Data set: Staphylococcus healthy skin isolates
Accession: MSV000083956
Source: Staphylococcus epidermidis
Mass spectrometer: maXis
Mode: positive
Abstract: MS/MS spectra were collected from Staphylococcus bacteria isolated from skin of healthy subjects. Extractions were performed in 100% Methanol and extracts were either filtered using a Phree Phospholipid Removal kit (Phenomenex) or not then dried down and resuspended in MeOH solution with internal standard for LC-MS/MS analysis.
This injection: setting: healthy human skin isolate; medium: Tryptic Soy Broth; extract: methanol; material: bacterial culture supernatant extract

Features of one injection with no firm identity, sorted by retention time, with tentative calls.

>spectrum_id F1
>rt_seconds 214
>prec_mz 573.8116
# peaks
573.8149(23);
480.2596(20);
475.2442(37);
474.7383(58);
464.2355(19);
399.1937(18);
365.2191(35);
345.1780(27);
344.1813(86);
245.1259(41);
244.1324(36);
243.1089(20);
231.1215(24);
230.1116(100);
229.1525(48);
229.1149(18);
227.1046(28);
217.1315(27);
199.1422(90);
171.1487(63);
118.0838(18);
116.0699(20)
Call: By mass alone: 116.0699 C5H10NO2+. No confident formula. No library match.

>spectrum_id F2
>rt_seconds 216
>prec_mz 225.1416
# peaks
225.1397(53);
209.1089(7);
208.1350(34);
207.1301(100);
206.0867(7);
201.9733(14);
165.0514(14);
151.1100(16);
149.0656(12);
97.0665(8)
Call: Losses from the precursor: H2O to 207.1301. No confident formula. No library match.

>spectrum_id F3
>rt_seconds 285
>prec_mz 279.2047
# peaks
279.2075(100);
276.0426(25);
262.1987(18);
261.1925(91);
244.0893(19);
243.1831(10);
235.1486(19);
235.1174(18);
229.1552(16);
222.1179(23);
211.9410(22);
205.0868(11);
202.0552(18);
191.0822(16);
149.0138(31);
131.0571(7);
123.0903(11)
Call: Losses from the precursor: H2O to 261.1925, 2 H2O to 243.1831. No confident formula. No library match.

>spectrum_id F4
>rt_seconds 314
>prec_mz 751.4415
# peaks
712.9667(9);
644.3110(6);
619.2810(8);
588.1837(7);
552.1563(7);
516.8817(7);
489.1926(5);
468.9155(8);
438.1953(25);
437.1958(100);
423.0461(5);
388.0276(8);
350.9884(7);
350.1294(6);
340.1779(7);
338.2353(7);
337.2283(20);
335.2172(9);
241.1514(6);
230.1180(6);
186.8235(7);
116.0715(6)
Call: By mass alone: 116.0715 C5H10NO2+. No confident formula. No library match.

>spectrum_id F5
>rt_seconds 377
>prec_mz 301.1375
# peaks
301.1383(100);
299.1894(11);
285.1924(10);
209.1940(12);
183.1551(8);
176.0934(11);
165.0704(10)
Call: Tentative composition C16H22NaO4+. A better scan would help confirm this.

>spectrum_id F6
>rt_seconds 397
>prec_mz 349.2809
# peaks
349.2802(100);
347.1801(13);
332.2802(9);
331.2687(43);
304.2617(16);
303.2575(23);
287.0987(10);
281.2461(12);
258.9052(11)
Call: Losses from the precursor: H2O to 331.2687, CH3NO to 304.2617. No confident formula. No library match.
